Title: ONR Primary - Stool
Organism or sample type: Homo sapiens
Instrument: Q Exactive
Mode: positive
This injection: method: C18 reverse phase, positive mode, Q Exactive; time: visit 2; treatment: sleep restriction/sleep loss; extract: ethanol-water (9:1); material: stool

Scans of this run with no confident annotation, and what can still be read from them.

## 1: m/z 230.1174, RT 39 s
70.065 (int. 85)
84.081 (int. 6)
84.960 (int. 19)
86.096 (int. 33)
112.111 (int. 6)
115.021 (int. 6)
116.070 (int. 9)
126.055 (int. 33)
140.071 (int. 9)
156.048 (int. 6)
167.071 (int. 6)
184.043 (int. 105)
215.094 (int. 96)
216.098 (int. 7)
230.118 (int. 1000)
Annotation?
Tentative composition C14H16NO2+. The call may need more than this one scan.
Annotated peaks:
  230.118 C14H16NO2+ precursor
  215.094 C13H13NO2+•
  140.071 C7H10NO2+ (loss of C7H6)
  126.055 C6H8NO2+
  116.070 C5H10NO2+
  84.081 C5H10N+
  70.065 C4H8N+

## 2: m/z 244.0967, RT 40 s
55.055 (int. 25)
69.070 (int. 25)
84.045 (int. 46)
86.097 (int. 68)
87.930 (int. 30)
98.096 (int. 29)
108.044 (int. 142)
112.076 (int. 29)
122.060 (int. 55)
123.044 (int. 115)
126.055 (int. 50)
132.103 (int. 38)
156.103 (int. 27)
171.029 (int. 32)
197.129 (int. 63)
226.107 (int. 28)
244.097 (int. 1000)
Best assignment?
Ion C14H14NO3+, likely [M+H]+ of C14H13NO3; structure open.
Annotated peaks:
  244.097 C14H14NO3+ precursor
  126.055 C6H8NO2+
  123.044 C7H7O2+
  122.060 C7H8NO+
  112.076 C6H10NO+
  108.044 C6H6NO+
  84.045 C4H6NO+
  69.070 C5H9+
  55.055 C4H7+

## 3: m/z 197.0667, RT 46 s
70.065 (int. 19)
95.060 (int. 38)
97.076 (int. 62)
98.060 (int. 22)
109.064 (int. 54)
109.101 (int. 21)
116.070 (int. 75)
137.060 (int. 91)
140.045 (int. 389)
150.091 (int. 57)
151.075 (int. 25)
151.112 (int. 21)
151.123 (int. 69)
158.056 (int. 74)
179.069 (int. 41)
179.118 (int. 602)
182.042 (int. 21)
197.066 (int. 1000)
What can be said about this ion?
Composition C7H9N4O3+; not identified further.

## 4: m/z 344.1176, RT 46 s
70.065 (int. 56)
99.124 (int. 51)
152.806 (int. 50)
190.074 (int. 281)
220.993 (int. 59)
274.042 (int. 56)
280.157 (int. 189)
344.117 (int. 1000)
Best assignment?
Low-mass fragments fit 70.065 C4H8N+. Often a marker: 70.065 (proline immonium); isomers are possible. No confident formula. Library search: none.

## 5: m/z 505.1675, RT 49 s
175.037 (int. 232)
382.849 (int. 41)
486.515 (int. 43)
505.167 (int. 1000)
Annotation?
Ion C23H30NaO11+, likely [M+Na]+ of C23H30O11; structure open. A better scan would help confirm this.
Annotated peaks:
  505.167 C23H30NaO11+ precursor
  175.037 C8H8NaO3+
Candidates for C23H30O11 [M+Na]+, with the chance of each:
  0.12 COc1cc(C(CO)C(O)c2ccc(OC3OC(CO)C(O)C(O)C3O)c(OC)c2)ccc1O
  0.88 something else

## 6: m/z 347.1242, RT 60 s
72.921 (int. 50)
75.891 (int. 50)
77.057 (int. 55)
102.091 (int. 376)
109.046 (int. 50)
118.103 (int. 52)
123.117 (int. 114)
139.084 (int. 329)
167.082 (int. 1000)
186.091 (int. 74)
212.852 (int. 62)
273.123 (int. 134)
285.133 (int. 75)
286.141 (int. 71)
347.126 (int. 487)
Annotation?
Tentative composition C17H19N2O6+.
Annotated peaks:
  347.126 C17H19N2O6+ precursor
  273.123 C15H17N2O3+ (loss of C2H2O3)
  186.091 C12H12NO+
  167.082 C8H11N2O2+
  123.117 C9H15+
  102.091 C5H12NO+

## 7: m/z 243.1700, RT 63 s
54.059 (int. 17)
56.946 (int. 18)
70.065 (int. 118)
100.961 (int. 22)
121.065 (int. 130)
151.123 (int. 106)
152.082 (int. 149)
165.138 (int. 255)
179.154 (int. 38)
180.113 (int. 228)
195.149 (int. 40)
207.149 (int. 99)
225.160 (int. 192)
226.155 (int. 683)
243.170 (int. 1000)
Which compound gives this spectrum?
Tentative composition C12H23N2O3+. A better scan would help confirm this.

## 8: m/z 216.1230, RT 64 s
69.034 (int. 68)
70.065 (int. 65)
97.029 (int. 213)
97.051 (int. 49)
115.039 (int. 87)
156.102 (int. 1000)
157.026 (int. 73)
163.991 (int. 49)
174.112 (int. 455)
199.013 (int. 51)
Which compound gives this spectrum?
Ion C10H18NO4+, likely [M+H]+ of C10H17NO4; structure open.
Annotated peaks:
  174.112 C8H16NO3+ (loss of C2H2O)
  156.102 C8H14NO2+ (loss of C2H4O2)
  115.039 C5H7O3+
  97.029 C5H5O2+
  70.065 C4H8N+
  69.034 C4H5O+
